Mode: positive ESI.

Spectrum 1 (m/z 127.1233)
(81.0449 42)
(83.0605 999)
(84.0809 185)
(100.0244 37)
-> Likely formula C7H14N2 ([M+H]+, ion C7H15N2+). It comes off at 14 s.
Peaks:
  83.0605 C4H7N2+
  84.0809 C5H10N+

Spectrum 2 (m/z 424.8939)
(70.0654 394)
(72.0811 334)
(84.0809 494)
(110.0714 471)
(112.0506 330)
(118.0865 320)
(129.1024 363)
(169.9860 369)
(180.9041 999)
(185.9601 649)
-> Fragments with one fitting formula: 129.1024 C6H13N2O+, 118.0865 C5H12NO2+, 112.0506 C4H6N3O+, 110.0714 C5H8N3+, 84.0809 C5H10N+, 72.0811 C4H10N+, 70.0654 C4H8N+. It comes off at 15 s.

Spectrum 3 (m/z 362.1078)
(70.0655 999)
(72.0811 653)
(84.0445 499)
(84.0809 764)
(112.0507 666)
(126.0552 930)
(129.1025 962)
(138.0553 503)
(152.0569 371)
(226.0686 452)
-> Fragments with one fitting formula: 138.0553 C7H8NO2+, 129.1025 C6H13N2O+, 126.0552 C6H8NO2+, 112.0507 C4H6N3O+, 84.0809 C5H10N+, 84.0445 C4H6NO+, 72.0811 C4H10N+, 70.0655 C4H8N+. It comes off at 19 s.

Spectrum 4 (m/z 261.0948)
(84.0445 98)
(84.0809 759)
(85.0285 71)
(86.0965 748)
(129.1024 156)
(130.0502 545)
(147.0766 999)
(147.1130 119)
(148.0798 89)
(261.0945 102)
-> Fragments with one fitting formula: 130.0502 C5H8NO3+, 129.1024 C6H13N2O+, 86.0965 C5H12N+, 85.0285 C4H5O2+, 84.0809 C5H10N+, 84.0445 C4H6NO+. It comes off at 20 s.

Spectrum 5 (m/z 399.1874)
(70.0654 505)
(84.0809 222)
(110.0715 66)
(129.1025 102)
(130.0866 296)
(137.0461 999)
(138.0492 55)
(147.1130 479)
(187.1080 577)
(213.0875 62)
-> Fragments with one fitting formula: 147.1130 C6H15N2O2+, 137.0461 C5H5N4O+, 130.0866 C6H12NO2+, 129.1025 C6H13N2O+, 110.0715 C5H8N3+, 84.0809 C5H10N+, 70.0654 C4H8N+. Candidate ion formulas, none certain: C17H27N4O7+ (score 0.29, explains 89%). It comes off at 24 s.

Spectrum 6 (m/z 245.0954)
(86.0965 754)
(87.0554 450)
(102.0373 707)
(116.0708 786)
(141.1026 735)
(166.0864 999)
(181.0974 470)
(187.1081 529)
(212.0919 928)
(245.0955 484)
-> Likely formula C10H16N2O3S ([M+H]+, ion C10H17N2O3S+). Class: Carboxylic acids and derivatives. A better scan would help confirm this. It comes off at 31 s.
Possible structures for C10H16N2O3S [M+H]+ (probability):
  CC1NC(C(=O)N2CCCC2C(=O)O)CS1 (in silico) (10%)
  none of these (90%)
Peaks:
  86.0965 C5H12N+
  87.0554 C3H7N2O+
  102.0373 C4H8NS+
  116.0708 C5H10NO2+
  141.1026 C7H13N2O+
  166.0864 C9H12NO2+
  181.0974 C9H13N2O2+
  187.1081 C8H15N2O3+
  245.0955 C10H17N2O3S+ (precursor)

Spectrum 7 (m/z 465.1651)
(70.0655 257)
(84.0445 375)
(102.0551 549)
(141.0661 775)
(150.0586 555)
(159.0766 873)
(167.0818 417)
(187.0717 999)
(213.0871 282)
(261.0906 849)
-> Tentative composition C17H29N4O9S+. It comes off at 38 s.
Peaks:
  70.0655 C4H8N+
  84.0445 C4H6NO+
  102.0551 C4H8NO2+
  141.0661 C6H9N2O2+
  150.0586 C5H12NO2S+
  159.0766 C6H11N2O3+
  167.0818 C8H11N2O2+
  187.0717 C7H11N2O4+
  213.0871 C9H13N2O4+
  261.0906 C10H17N2O4S+

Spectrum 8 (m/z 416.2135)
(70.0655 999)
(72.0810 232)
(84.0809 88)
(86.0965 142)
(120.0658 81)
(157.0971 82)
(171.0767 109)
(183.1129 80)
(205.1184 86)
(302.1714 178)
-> Likely formula C17H29N5O7 ([M+H]+, ion C17H30N5O7+). A better scan would help confirm this. It comes off at 63 s.
Peaks:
  70.0655 C4H8N+
  72.0810 C4H10N+
  84.0809 C5H10N+
  86.0965 C5H12N+
  120.0658 C4H10NO3+
  157.0971 C7H13N2O2+
  171.0767 C7H11N2O3+
  183.1129 C9H15N2O2+
  205.1184 C8H17N2O4+
  302.1714 C13H24N3O5+

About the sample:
Organism or sample type: Homo sapiens
Instrument: Q Exactive
Preparation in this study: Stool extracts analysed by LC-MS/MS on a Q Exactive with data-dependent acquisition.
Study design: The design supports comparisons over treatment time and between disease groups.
Time: last week
Material: feces
Clinical group: ulcerative colitis
Data set: Untargeted Metabolomics Samples UCSD
Keywords: untargeted metabolomics, LCMS
